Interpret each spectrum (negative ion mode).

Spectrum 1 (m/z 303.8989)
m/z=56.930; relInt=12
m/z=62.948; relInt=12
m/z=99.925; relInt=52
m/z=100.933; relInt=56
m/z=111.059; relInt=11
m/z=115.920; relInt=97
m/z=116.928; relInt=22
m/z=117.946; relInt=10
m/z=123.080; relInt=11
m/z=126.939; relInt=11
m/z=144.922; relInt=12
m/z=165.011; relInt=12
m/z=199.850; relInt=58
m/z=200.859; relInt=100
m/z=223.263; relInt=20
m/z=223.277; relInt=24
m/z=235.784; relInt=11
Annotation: Reads as inorganic or metal-containing ion. RT = 5.6 min Collision energy 30.

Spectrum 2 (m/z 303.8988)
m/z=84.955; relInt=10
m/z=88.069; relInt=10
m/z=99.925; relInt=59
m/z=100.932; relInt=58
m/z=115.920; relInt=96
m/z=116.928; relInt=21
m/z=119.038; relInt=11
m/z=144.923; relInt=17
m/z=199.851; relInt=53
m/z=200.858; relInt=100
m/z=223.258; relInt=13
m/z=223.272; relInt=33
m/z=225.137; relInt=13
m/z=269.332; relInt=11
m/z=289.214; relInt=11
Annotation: Reads as inorganic or metal-containing ion. RT = 5.7 min Collision energy 30.

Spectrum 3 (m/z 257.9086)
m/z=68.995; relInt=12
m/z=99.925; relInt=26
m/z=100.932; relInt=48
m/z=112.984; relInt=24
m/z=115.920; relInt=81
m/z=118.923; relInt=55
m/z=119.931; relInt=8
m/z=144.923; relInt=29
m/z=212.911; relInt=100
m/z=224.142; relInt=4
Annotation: Reads as inorganic or metal-containing ion. RT = 5.7 min Collision energy 30.

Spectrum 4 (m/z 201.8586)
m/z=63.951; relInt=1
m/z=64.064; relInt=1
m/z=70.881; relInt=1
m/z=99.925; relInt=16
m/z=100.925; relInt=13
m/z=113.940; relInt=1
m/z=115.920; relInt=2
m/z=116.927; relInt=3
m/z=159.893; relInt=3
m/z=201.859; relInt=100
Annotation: Reads as inorganic or metal-containing ion. RT = 5.7 min Collision energy 30.

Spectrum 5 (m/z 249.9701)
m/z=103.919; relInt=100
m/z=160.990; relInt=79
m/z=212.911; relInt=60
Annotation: Reads as inorganic or metal-containing ion. The spectrum may be mixed. RT = 5.7 min Collision energy 30.

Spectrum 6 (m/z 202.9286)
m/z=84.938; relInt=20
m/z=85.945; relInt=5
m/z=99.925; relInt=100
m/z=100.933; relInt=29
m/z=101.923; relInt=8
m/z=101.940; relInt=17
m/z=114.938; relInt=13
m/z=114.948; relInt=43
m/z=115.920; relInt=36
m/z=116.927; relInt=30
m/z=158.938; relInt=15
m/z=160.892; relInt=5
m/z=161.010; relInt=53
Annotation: Reads as inorganic or metal-containing ion. RT = 5.6 min Collision energy 30.

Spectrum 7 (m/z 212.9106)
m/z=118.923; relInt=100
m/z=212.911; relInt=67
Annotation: Reads as inorganic or metal-containing ion. RT = 5.7 min Collision energy 30.

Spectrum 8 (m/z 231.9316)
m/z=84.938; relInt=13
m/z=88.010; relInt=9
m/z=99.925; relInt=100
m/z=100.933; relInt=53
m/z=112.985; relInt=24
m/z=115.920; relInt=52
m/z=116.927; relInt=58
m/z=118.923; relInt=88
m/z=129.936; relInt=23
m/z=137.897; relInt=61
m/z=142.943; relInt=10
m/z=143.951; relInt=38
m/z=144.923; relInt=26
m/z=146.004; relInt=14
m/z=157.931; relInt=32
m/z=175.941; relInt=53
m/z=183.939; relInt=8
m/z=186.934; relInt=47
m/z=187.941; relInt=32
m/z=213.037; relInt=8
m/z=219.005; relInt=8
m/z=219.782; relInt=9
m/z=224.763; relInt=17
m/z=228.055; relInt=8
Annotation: Reads as inorganic or metal-containing ion. RT = 5.7 min Collision energy 30.

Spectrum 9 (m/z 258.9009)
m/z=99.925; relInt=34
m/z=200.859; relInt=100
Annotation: Reads as inorganic or metal-containing ion. RT = 5.7 min Collision energy 30.

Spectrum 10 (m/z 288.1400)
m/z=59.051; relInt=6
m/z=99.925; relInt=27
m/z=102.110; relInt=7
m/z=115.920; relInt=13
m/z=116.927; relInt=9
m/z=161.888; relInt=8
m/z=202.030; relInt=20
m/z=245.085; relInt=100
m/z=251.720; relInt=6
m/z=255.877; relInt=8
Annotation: Ranked ion formulas (unconfirmed): C20H18NO- 0.57. Top candidate: [M-H]- of C20H19NO. RT = 5.7 min Collision energy 30.

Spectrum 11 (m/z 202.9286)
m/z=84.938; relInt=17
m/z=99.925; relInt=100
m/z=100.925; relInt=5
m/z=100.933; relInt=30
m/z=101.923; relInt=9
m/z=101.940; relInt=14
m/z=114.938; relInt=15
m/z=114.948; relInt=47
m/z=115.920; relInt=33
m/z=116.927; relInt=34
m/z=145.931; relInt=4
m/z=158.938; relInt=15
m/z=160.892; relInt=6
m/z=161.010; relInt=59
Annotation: Reads as inorganic or metal-containing ion. RT = 5.7 min Collision energy 30.

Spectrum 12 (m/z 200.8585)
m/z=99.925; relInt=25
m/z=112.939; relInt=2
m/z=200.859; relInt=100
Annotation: Reads as inorganic or metal-containing ion. RT = 5.7 min Collision energy 30.

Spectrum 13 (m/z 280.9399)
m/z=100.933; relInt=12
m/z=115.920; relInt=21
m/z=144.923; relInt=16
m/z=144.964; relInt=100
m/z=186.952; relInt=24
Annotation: Reads as inorganic or metal-containing ion. The spectrum may be mixed. RT = 5.7 min Collision energy 30.

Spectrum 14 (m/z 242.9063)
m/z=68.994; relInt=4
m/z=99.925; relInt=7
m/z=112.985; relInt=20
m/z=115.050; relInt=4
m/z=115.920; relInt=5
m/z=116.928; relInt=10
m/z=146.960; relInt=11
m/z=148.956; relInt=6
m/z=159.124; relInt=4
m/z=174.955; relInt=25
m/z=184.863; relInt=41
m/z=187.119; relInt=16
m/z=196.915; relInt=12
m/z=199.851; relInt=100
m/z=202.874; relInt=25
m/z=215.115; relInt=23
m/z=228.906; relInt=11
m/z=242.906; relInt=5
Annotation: Reads as inorganic or metal-containing ion. RT = 5.7 min Collision energy 30.

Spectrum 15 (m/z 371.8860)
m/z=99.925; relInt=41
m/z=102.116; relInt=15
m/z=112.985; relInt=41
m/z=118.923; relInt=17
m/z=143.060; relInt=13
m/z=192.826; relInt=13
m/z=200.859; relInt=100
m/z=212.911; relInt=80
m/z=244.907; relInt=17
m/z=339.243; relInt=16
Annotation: Reads as inorganic or metal-containing ion. RT = 5.7 min Collision energy 30.

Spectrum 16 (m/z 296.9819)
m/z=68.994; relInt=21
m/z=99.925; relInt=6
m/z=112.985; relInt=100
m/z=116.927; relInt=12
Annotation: Reads as inorganic or metal-containing ion. RT = 5.7 min Collision energy 30.

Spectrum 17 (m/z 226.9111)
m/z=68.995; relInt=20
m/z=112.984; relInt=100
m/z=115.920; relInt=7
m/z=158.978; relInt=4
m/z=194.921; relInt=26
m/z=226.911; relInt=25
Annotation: Reads as inorganic or metal-containing ion. The spectrum may be mixed. RT = 5.7 min Collision energy 30.

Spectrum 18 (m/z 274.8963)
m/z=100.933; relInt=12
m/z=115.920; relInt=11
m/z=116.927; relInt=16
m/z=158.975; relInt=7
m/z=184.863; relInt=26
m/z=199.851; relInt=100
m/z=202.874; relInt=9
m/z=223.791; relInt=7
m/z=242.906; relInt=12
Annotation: Reads as inorganic or metal-containing ion. RT = 5.7 min Collision energy 30.

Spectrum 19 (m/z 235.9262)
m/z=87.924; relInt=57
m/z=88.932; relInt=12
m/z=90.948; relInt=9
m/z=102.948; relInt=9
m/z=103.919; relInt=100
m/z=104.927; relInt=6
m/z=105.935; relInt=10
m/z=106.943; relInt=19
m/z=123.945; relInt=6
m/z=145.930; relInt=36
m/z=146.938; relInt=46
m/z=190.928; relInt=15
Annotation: Reads as inorganic or metal-containing ion. RT = 5.6 min Collision energy 30.

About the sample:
Mass spectrometer: Thermo Q Exactive HF-X Orbitrap
Run type: pooled QC
Method: reversed phase C30, polarity switching
This injection: chromatography: Reversed phase; Thermo Accucore C30 (150 x 2.1 mm, 2.6 µm); sample source: Plasma VLDL Fraction; sec fraction: QC Pool
Dataset: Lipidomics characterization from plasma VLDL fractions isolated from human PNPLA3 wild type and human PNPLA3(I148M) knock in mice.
